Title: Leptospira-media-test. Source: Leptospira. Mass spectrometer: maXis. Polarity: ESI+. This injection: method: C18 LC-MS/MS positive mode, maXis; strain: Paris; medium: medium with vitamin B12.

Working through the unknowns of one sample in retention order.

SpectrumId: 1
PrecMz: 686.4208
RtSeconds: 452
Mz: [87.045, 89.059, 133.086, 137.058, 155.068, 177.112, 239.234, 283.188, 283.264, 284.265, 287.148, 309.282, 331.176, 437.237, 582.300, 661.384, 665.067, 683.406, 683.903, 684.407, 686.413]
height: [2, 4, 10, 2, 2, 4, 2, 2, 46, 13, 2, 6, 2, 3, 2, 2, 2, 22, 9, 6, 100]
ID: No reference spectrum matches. Formula: undetermined. By mass alone: 89.059 C4H9O2+.

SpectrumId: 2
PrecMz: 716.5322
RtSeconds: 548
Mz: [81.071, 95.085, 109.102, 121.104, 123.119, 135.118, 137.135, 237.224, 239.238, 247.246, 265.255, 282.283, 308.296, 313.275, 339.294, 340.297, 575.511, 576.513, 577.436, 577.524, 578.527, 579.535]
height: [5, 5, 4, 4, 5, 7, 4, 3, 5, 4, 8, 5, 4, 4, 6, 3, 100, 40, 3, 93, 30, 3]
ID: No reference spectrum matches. Formula: undetermined. Precursor loses C2H8NO4P to 575.511. By mass alone: 95.085 C7H11+.

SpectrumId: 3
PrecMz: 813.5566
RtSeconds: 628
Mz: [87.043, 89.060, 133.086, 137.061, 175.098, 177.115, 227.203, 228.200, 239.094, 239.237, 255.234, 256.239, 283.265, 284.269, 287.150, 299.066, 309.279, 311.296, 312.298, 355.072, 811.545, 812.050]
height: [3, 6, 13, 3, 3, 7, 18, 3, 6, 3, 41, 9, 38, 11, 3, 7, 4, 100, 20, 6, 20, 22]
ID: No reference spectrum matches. Formula: undetermined. By mass alone: 89.060 C4H9O2+.

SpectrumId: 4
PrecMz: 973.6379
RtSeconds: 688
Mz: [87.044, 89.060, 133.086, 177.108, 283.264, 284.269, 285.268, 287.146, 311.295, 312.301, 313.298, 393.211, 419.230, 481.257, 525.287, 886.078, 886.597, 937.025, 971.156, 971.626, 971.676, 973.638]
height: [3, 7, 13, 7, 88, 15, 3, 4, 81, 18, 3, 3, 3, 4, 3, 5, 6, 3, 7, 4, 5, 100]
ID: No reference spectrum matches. Formula: undetermined. By mass alone: 89.060 C4H9O2+.

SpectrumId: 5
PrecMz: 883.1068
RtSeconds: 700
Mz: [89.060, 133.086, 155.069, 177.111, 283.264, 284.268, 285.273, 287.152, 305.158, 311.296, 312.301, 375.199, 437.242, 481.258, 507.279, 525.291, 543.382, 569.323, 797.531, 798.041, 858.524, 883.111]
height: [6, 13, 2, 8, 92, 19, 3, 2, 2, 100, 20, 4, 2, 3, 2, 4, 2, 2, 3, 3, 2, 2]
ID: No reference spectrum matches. Formula: undetermined. By mass alone: 89.060 C4H9O2+.
